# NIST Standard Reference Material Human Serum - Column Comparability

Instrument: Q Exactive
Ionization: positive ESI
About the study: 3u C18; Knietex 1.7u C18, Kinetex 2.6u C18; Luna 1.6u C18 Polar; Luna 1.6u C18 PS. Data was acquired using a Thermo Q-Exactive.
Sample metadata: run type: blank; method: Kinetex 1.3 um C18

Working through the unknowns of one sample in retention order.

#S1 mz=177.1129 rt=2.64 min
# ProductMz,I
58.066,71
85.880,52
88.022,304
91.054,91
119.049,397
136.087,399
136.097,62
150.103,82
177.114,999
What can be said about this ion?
Ion formula probably C9H13N4+. This scan alone may not settle the call.

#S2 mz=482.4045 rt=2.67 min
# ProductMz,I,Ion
57.070,194,C4H9+
71.086,212,C5H11+
85.101,175,C6H13+
89.060,999,
107.070,24,
133.086,543,
177.112,194,
239.148,25,
283.175,317,C12H27O7+
465.380,31,
Which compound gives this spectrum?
Likely formula C25H52O7 ([M+NH4]+, ion C25H56NO7+).
Possible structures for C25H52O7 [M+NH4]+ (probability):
28% CCCCCCCCCCCCCOCCOCCOCCOCCOCCOCCO
6% CCCCCCCCCCCC(C)OCCOCCOCCOCCOCCOCCO (in silico)
66% other

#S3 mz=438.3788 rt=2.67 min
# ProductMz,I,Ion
57.070,284,C4H9+
71.086,195,C5H11+
85.101,153,C6H13+
89.060,999,
133.086,609,
177.112,83,
195.123,39,
232.952,25,
239.148,508,C10H23O6+
421.351,130,C23H49O6+
Best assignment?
Likely formula C23H48O6 ([M+NH4]+, ion C23H52NO6+).
Possible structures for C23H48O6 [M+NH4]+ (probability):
13% 2-[2-[2-[2-(2-tridecoxyethoxy)ethoxy]ethoxy]ethoxy]ethanol, CCCCCCCCCCCCCOCCOCCOCCOCCOCCO
8% CCCCCCCCCCCC(C)OCCOCCOCCOCCOCCO (in silico)
3% CCCCCCCC(CCCCC)OCCOCCOCCOCCOCCO
76% other

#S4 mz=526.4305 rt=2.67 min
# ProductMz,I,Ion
57.070,220,C4H9+
71.086,239,C5H11+
73.065,32,
85.101,47,C6H13+
89.060,999,
117.091,33,
133.086,549,
177.112,127,
277.336,37,
327.202,208,C14H31O8+
What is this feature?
[M+NH4]+ of C27H56O8; a weak lead is CCCCCCCCCCCCCOCCOCCOCCOCCOCCOCCOCCO or something close to it.
Possible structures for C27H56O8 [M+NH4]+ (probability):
44% CCCCCCCCCCCCCOCCOCCOCCOCCOCCOCCOCCO
4% CC(C)CCCCCCCCCCOCCOCCOCCOCCOCCOCCOCCO
52% other

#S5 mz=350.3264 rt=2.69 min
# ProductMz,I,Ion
57.070,200,C4H9+
71.086,243,C5H11+
85.101,131,C6H13+
89.060,967,
107.071,88,C4H11O3+
133.085,162,
151.096,999,C6H15O4+
218.749,26,
227.202,44,
333.299,79,C19H41O4+
What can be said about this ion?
[M+NH4]+ of C19H40O4; a weak lead is 2-[2-(2-tridecoxyethoxy)ethoxy]ethanol, CCCCCCCCCCCCCOCCOCCOCCO or something close to it.
Possible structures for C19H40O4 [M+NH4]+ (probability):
35% 2-[2-(2-tridecoxyethoxy)ethoxy]ethanol, CCCCCCCCCCCCCOCCOCCOCCO
7% 2-[2-[2-(11-methyldodecoxy)ethoxy]ethoxy]ethanol, CC(C)CCCCCCCCCCOCCOCCOCCO
58% other

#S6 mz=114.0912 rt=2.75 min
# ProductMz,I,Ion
56.050,216,C3H6N+
59.061,366,
69.045,204,
70.065,65,C4H8N+
72.081,572,C4H10N+
73.076,605,
74.060,66,C3H8NO+
74.097,108,
96.081,149,C6H10N+
114.091,999,C6H12NO+ precursor
What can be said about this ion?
Likely formula C6H11NO ([M+H]+, ion C6H12NO+).
Possible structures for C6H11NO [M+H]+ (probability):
31% Caprolactam, OC1=NCCCCC1
6% 3-iminohexan-2-one, CCCC(=N)C(C)=O
63% other

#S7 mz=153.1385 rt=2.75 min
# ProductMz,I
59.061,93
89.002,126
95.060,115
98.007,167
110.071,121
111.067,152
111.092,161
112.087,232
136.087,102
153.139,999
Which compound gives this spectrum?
Ion formula probably C9H17N2+. This ion alone may not settle the call.

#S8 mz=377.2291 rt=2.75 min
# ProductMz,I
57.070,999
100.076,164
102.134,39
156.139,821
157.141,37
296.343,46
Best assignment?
Candidate ion formulas, none certain: C17H33N2O7+ 0.08. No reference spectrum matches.

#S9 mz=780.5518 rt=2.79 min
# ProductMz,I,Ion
81.070,29,
86.096,219,C5H12N+
95.085,33,
125.000,49,C2H6O4P+
146.982,283,
184.073,999,C5H15NO4P+
185.077,25,
597.486,73,
721.477,28,
780.546,28,C44H79NO8P+ precursor
Annotation?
Likely the lipid PC 36:5 (C44H78NO8P, [M+H]+).

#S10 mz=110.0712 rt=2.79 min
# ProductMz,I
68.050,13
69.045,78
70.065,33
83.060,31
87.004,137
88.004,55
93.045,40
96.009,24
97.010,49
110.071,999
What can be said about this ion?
Ion formula probably C5H8N3+. The call may need more than this one scan.

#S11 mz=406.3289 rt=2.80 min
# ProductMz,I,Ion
167.920,33,
360.324,933,C22H43NNaO+
361.328,141,
406.329,999,C23H45NNaO3+ precursor
Which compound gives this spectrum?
Likely formula C23H45NO3 ([M+Na]+, ion C23H45NNaO3+). This ion alone may not settle the call.

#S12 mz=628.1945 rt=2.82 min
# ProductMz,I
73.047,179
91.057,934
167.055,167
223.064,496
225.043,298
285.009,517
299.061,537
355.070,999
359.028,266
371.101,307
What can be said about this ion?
Likely siloxane background ion.

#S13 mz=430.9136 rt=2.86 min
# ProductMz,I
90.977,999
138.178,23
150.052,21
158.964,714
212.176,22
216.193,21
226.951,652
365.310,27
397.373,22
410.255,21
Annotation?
Reads as salt cluster ion (C6H6O12Na7+).

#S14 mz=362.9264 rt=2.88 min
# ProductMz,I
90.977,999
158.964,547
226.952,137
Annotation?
Reads as salt cluster ion (C5H5O10Na6+).

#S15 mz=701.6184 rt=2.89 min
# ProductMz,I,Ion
105.070,433,C8H9+
117.070,233,C9H9+
131.086,341,C10H11+
145.101,90,C11H13+
355.301,71,C25H39O+
384.326,999,C26H42NO+
385.329,242,
401.353,732,C26H45N2O+
665.600,257,C44H77N2O2+
666.600,66,
What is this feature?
Ion formula probably C44H81N2O4+. Class: Fatty Acyls.
Possible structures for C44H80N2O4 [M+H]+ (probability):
41% CCCCCCC(O)CCCCCCCCCCC(=O)NCc1cccc(CNC(=O)CCCCCCCCCCC(O)CCCCCC)c1
59% other

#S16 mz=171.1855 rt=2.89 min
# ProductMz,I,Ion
55.055,30,
62.982,26,
72.045,89,
72.081,58,C4H10N+
89.071,125,
100.112,999,C6H14N+
101.115,25,
128.143,26,
130.061,26,
171.186,52,C10H23N2+ precursor
Annotation?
Likely formula C10H22N2 ([M+H]+, ion C10H23N2+).

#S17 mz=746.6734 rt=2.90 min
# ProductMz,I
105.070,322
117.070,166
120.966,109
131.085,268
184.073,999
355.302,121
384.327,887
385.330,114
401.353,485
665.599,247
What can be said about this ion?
No formula scored well. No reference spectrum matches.

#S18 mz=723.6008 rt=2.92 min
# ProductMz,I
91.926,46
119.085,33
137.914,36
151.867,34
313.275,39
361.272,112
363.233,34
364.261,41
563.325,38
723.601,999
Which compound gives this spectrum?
No formula scored well. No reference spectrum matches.

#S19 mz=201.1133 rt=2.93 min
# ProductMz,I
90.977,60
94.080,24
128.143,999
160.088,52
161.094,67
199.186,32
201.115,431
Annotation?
Ion formula probably C11H13N4+. The call may need more than this one scan. Some main peaks are unassigned, so the spectrum may be mixed.

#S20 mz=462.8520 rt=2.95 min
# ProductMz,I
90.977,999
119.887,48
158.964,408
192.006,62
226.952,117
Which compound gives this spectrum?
Reads as salt cluster ion (C4H8O10Cl2Na6K+).

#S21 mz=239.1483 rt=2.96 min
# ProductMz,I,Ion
69.977,52,
85.021,57,
89.060,999,C4H9O2+
90.977,140,
133.086,397,C6H13O3+
195.120,102,
Which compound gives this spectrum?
Likely pentaethylene glycol, OCCOCCOCCOCCOCCO or a close isomer (C10H22O6, [M+H]+). Class: Organooxygen compounds.
Possible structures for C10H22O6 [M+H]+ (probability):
44% pentaethylene glycol, OCCOCCOCCOCCOCCO
56% other

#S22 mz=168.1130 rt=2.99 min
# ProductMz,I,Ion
59.061,587,C2H7N2+
86.060,311,C4H8NO+
109.076,596,C6H9N2+
124.087,263,C6H10N3+
125.082,999,
126.066,735,C5H8N3O+
126.077,450,
126.102,677,C6H12N3+
127.087,384,C6H11N2O+
168.113,620,C8H14N3O+ precursor
Which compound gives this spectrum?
Composition C8H14N3O+; not identified further.

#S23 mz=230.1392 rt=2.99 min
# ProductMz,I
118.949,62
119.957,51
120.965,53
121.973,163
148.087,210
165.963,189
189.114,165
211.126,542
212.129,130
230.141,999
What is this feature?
Ion formula probably C12H16N5+. The call may need more than this one scan.

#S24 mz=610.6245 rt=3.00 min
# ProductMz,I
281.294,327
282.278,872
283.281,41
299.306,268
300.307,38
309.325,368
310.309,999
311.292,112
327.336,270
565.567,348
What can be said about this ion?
Mass differences fit C2H7N to 565.567. Candidate ion formulas, none certain: C38H80N3O2+ 0.82. The first would be C38H79N3O2 as [M+H]+. Assuming C38H80N3O2+: assigned ions: 565.567 C36H73N2O2+, 327.336 C20H43N2O+, 310.309 C20H40NO+, 309.325 C20H41N2+, 299.306 C18H39N2O+, 282.278 C18H36NO+, 281.294 C18H37N2+. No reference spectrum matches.

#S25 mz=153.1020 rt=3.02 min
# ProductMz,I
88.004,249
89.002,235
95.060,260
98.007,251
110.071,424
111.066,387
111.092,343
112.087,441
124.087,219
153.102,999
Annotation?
Ion formula probably C8H13N2O+.

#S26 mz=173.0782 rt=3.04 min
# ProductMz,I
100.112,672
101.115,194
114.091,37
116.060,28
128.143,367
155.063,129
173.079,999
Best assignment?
No formula scored well. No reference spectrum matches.

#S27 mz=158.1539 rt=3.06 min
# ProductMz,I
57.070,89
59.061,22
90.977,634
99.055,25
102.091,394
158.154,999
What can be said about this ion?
Likely formula C9H19NO ([M+H]+, ion C9H20NO+).

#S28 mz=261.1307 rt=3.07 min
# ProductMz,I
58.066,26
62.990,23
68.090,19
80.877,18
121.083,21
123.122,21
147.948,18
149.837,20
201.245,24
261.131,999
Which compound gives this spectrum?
Ion formula probably C10H22NaO6+. This ion alone may not settle the call.

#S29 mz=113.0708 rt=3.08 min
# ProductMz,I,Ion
55.018,41,C3H3O+
59.061,193,C2H7N2+
69.045,412,C3H5N2+
70.065,33,C4H8N+
71.061,69,C3H7N2+
72.081,61,
89.002,34,
96.081,77,
98.007,46,
113.071,999,C5H9N2O+ precursor
Annotation?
Likely formula C5H8N2O ([M+H]+, ion C5H9N2O+).

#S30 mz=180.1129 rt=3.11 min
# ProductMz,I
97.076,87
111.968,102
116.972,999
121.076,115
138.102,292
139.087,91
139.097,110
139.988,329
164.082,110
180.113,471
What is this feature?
Likely formula C9H13N3O ([M+H]+, ion C9H14N3O+).

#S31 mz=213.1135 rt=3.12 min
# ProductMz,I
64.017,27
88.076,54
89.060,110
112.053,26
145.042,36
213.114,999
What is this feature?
No formula scored well. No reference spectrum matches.

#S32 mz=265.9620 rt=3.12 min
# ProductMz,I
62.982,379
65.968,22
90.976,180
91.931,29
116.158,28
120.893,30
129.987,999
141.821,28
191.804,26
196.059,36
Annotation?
Likely inorganic or metal-containing ion.

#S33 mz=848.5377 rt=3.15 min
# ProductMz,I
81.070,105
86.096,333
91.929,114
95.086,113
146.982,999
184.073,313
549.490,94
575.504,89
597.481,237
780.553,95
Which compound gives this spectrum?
No formula scored well. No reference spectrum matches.

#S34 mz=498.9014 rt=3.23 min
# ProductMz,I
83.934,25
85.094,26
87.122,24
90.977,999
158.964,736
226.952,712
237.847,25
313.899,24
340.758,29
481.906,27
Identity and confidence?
Reads as salt cluster ion (C7H3O10F6Na6+).
